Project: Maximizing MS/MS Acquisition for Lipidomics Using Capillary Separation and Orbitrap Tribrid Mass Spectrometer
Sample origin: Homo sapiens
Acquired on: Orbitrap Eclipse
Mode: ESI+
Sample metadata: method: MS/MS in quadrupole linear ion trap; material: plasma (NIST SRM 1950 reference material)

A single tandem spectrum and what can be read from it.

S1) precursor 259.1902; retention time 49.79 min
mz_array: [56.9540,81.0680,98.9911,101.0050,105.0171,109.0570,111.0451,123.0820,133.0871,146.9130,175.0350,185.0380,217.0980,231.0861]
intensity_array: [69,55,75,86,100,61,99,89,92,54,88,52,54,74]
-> Tentative composition C14H27O4+. Much of the strong signal is not assigned to this ion.
